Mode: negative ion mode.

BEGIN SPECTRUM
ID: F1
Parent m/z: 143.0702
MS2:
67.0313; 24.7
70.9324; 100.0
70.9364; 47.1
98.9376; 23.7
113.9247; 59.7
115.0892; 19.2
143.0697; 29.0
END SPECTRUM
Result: Likely inorganic or metal-containing ion. A better scan would help confirm this. Confidence 0.78. The spectrum may be mixed. Retention 874 s. Energy setting: 21.5.

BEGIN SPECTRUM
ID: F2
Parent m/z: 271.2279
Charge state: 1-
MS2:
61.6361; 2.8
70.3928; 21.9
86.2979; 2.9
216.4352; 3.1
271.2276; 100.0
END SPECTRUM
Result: Best ion formula, uncertain: C16H31O3-. A better scan would help confirm this. Retention 877 s. Energy setting: 21.5.

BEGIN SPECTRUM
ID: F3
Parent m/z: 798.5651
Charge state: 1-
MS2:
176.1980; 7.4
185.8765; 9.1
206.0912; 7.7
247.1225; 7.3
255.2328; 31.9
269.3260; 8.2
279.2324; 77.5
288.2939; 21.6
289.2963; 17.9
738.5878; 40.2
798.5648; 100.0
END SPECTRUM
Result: Best ion formula, uncertain: C44H81NO9P-. Another ion of the same compound would help confirm this. Confidence 0.63. Retention 879 s. Energy setting: 21.5.
Assigned peaks: m/z 255.2328 C16H31O2- | m/z 279.2324 C18H31O2- | m/z 798.5648 C44H81NO9P- (precursor)

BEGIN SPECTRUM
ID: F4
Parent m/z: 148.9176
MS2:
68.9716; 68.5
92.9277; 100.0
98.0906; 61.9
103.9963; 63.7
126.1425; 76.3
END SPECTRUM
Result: Likely inorganic or metal-containing ion. A better scan would help confirm this. Confidence 0.78. Retention 888 s. Energy setting: 21.5.

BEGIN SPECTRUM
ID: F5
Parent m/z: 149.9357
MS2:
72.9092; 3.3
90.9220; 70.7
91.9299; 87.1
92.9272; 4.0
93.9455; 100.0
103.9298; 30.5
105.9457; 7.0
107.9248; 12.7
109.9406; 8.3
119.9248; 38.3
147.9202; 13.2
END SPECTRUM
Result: Likely inorganic or metal-containing ion. Confidence 0.80. Retention 897 s. Energy setting: 21.5.

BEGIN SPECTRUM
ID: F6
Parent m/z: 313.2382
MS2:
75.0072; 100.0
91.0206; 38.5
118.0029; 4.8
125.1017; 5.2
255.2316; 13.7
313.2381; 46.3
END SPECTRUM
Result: Ion C18H33O4-, likely [M-H]- of C18H34O4; structure open. Much of the strong signal is not assigned to this ion. Retention 875 s. Energy setting: 21.5.

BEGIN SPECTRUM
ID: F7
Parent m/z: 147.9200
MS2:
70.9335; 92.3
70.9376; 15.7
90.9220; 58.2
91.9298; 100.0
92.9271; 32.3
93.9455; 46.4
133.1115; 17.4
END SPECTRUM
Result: Likely inorganic or metal-containing ion. Confidence 0.80. Retention 894 s. Energy setting: 21.5.

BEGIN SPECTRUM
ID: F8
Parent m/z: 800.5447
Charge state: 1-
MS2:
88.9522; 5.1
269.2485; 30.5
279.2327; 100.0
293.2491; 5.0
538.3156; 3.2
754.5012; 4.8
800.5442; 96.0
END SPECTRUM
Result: Likely the lipid PS 37:2 (C43H80NO10P, [M-H]-). Confidence 0.81. Retention 889 s. Energy setting: 21.5.
Assigned peaks: m/z 269.2485 C17H33O2- | m/z 279.2327 C18H31O2- | m/z 293.2491 C19H33O2- | m/z 754.5012 C41H73NO9P- loss of C2H6O | m/z 800.5442 C43H79NO10P- (precursor)

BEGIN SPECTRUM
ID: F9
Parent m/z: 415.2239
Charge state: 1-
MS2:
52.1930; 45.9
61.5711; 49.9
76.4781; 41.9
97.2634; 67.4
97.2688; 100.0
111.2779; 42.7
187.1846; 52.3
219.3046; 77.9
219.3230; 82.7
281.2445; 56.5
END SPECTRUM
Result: Best ion formula, uncertain: C23H31N2O5-. Another ion of the same compound would help confirm this. Much of the strong signal is not assigned to this ion. Retention 875 s. Energy setting: 21.5.

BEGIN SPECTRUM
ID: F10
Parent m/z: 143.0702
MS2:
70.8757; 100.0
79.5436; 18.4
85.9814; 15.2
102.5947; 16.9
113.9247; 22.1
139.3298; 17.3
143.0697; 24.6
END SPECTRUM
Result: Likely inorganic or metal-containing ion. A better scan would help confirm this. Confidence 0.78. The spectrum may be mixed. Retention 885 s. Energy setting: 21.5.

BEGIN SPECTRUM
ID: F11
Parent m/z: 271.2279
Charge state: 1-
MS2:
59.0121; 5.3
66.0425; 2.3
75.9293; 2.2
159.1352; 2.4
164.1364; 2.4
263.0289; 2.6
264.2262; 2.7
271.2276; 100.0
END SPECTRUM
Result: Best ion formula, uncertain: C16H31O3-. Retention 899 s. Energy setting: 21.5.

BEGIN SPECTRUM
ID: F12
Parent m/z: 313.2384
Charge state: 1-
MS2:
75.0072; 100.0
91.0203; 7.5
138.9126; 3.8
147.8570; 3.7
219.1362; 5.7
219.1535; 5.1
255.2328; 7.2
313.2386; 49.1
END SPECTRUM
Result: Ion C18H33O4-, likely [M-H]- of C18H34O4; structure open. Much of the strong signal is not assigned to this ion. Retention 897 s. Energy setting: 21.5.

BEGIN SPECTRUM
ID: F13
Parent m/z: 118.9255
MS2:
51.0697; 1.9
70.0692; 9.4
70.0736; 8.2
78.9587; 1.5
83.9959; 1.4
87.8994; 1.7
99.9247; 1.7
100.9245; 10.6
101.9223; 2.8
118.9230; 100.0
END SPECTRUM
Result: Likely inorganic or metal-containing ion. Confidence 0.80. The spectrum may be mixed. Retention 904 s. Energy setting: 21.5.

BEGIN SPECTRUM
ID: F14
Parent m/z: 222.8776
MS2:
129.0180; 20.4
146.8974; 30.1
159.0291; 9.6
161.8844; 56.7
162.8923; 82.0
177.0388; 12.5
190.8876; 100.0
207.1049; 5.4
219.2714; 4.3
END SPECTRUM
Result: Likely inorganic or metal-containing ion. Confidence 0.80. Retention 875 s. Energy setting: 21.5.

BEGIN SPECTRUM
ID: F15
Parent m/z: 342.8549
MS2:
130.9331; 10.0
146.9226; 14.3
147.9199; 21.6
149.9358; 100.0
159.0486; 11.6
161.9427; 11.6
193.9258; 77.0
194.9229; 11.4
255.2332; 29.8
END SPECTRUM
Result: Likely inorganic or metal-containing ion. Confidence 0.80. Retention 903 s. Energy setting: 21.5.

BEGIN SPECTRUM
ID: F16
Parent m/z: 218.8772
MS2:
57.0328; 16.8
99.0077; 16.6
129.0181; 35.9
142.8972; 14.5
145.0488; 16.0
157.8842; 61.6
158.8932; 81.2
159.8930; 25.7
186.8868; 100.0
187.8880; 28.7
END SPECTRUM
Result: Likely inorganic or metal-containing ion. Confidence 0.80. The spectrum may be mixed. Retention 903 s. Energy setting: 21.5.

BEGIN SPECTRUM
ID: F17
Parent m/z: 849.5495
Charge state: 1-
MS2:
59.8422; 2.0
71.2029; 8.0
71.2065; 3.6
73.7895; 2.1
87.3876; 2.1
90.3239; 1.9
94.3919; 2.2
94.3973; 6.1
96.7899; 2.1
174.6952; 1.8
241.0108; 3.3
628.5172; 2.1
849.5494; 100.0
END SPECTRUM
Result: Ion formula C44H82O13P-; adduct and structure open. A better scan would help confirm this. Retention 889 s. Energy setting: 21.5.

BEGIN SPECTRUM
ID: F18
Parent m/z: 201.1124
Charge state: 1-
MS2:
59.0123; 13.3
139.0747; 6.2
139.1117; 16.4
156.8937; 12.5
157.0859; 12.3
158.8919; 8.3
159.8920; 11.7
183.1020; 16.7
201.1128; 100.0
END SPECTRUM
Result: Ion C10H17O4-, likely [M-H]- of C10H18O4; structure open. Retention 892 s. Energy setting: 21.5.

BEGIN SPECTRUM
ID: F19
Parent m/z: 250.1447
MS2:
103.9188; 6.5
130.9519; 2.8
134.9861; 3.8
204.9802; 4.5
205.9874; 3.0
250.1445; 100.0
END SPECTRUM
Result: Likely inorganic or metal-containing ion. A better scan would help confirm this. Confidence 0.78. Retention 904 s. Energy setting: 21.5.

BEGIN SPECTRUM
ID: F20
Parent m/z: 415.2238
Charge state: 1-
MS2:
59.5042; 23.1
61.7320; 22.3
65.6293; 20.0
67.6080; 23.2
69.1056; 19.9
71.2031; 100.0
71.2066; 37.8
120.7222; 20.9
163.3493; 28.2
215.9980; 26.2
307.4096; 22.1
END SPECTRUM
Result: Best ion formula, uncertain: C23H31N2O5-. Another ion of the same compound would help confirm this. Much of the strong signal is not assigned to this ion. Retention 886 s. Energy setting: 21.5.

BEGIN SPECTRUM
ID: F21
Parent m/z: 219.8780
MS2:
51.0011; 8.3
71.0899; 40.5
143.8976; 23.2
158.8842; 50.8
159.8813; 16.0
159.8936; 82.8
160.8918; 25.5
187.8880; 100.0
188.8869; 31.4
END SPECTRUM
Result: Likely inorganic or metal-containing ion. Confidence 0.80. Retention 873 s. Energy setting: 21.5.

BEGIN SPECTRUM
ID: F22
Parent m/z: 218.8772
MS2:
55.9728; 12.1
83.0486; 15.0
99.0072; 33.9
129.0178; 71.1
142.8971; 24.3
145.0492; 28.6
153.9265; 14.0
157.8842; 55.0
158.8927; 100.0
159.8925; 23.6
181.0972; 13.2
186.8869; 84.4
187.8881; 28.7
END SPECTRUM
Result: Likely inorganic or metal-containing ion. Confidence 0.80. The spectrum may be mixed. Retention 876 s. Energy setting: 21.5.

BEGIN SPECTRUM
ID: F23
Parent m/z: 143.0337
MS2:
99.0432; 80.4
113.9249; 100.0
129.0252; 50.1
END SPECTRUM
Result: Likely inorganic or metal-containing ion. A better scan would help confirm this. Confidence 0.78. The spectrum may be mixed. Retention 883 s. Energy setting: 21.5.

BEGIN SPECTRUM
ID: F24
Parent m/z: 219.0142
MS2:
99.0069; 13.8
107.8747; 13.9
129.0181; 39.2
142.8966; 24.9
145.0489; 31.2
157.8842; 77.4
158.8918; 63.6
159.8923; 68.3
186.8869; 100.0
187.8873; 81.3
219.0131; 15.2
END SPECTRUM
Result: Likely inorganic or metal-containing ion. Confidence 0.80. Retention 904 s. Energy setting: 21.5.

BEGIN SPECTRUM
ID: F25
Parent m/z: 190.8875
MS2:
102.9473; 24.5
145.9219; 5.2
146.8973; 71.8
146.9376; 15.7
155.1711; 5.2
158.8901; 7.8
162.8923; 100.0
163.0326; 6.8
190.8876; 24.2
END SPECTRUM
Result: Likely inorganic or metal-containing ion. Confidence 0.80. The spectrum may be mixed. Retention 876 s. Energy setting: 21.5.

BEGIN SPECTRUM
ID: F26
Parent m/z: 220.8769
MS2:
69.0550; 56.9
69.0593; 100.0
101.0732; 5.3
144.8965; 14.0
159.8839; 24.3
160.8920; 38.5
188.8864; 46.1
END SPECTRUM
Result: Likely inorganic or metal-containing ion. A better scan would help confirm this. Confidence 0.78. Retention 893 s. Energy setting: 21.5.

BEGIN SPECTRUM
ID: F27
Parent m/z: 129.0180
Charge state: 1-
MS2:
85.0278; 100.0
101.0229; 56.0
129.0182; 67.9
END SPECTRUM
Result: Best ion formula, uncertain: C5H5O4-. The spectrum may be mixed. Retention 889 s. Energy setting: 21.5.

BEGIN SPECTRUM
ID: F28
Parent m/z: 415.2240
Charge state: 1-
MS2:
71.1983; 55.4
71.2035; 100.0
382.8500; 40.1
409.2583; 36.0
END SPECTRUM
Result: Best ion formula, uncertain: C23H31N2O5-. A better scan would help confirm this. Much of the strong signal is not assigned to this ion. Retention 898 s. Energy setting: 21.5.

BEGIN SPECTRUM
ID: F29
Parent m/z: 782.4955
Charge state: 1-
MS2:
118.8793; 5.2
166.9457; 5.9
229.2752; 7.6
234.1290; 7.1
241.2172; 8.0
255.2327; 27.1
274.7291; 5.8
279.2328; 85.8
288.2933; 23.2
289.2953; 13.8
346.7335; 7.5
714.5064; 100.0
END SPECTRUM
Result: Likely the lipid PE 34:2 (C39H74NO8P, [M-H+HCOONa]-). Another ion of the same compound would help confirm this. Confidence 0.74. Retention 877 s. Energy setting: 21.5.
Assigned peaks: m/z 234.1290 C17H16N- | m/z 241.2172 C15H29O2- | m/z 255.2327 C16H31O2- | m/z 279.2328 C18H31O2-

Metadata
Organism or sample type: Solanum lycopersicum
Mass spectrometer: Thermo Q Exactive Plus Orbitrap
Treatment: hypoxia (48 h waterlogging)
Strain: Moneymaker
Extract: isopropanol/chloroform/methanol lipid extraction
Material: roots
Method: C30 reversed phase, negative mode
Project: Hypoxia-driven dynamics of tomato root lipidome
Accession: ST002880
